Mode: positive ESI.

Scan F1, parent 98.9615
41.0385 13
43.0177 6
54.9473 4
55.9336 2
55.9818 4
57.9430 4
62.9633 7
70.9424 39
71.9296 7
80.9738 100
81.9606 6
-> Likely inorganic or metal-containing ion. Confidence 0.80.

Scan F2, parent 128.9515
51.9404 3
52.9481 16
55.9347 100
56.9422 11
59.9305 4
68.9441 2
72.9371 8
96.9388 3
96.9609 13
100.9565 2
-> Likely inorganic or metal-containing ion. Confidence 0.80.

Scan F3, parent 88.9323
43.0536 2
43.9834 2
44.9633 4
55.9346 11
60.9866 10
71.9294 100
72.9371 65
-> Likely inorganic or metal-containing ion. Confidence 0.80.

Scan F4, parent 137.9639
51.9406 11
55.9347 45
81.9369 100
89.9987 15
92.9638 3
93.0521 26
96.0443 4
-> Likely inorganic or metal-containing ion. Confidence 0.80.

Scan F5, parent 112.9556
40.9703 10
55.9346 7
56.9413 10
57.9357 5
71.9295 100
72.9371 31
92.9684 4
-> Likely inorganic or metal-containing ion. Confidence 0.80.

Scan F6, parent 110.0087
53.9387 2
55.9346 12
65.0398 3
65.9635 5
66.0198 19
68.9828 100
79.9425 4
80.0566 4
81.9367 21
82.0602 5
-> Likely inorganic or metal-containing ion. Confidence 0.80.

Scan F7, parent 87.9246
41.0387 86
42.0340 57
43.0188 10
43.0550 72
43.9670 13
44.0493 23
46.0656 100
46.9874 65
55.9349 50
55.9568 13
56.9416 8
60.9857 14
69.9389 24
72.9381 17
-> Unassigned.

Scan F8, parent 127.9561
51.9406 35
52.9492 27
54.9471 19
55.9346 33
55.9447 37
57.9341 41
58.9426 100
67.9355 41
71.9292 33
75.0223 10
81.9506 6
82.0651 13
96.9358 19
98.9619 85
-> Likely inorganic or metal-containing ion. Confidence 0.80.

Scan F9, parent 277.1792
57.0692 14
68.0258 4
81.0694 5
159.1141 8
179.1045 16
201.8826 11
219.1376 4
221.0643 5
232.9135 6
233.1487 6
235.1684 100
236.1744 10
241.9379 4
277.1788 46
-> Mass differences fit C2H2O to 235.1684. Fragments with one fitting formula: 81.0694 C6H9+, 57.0692 C4H9+. Candidate ion formulas, none certain: C17H25O3+ (score 0.34, explains 36%).

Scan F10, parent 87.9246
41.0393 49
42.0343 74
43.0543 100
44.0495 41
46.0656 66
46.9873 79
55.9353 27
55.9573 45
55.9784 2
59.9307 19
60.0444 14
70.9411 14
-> Mass differences fit CO to 59.9307.

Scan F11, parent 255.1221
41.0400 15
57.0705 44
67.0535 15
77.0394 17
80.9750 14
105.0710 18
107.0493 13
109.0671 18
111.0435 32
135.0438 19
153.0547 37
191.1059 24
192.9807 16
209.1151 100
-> Best ion formula, uncertain: C13H19O5+. Confidence 0.83.
Peaks: 57.0705: C4H9+; 67.0535: C5H7+; 77.0394: C6H5+; 107.0493: C7H7O+; 111.0435: C6H7O2+; 135.0438: C8H7O2+; 153.0547: C8H9O3+; 191.1059: C12H15O2+ loss of CH2O2 + H2O

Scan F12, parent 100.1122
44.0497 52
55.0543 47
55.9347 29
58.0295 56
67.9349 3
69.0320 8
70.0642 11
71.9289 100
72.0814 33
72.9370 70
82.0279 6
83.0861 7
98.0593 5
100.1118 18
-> C6H14N+; most likely C6H13N as [M+H]+. No structure assigned. Much of the strong signal is not assigned to this ion.

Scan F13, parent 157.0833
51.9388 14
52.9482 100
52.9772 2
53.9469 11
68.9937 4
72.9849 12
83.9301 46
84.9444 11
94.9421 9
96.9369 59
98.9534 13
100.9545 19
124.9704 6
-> Likely inorganic or metal-containing ion. Confidence 0.80.

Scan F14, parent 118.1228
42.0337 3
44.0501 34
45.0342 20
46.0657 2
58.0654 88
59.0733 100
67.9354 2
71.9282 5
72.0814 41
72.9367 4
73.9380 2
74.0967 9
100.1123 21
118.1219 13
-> [M+H]+ of C6H15NO, probably N,N-Diethylethanolamine, CCN(CC)CCO. Class: Organonitrogen compounds. Confidence 0.80.
Peaks: 44.0501: C2H6N+ loss of C4H10O; 45.0342: C2H5O+ loss of C4H11N; 58.0654: C3H8N+ loss of C3H8O; 72.0814: C4H10N+ loss of C2H6O; 74.0967: C4H12N+ loss of C2H4O; 100.1123: C6H14N+ loss of H2O; 118.1219: C6H16NO+ (precursor)
Candidates for C6H15NO [M+H]+, with the chance of each: N,N-Diethylethanolamine, CCN(CC)CCO 0.80; other 0.20

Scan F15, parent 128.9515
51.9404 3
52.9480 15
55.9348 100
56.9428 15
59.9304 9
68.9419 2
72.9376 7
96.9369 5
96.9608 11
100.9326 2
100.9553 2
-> Likely inorganic or metal-containing ion. Confidence 0.80.

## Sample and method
Organism or sample type: Homo sapiens
Acquired on: 6545 Q-TOF LC/MS
Project: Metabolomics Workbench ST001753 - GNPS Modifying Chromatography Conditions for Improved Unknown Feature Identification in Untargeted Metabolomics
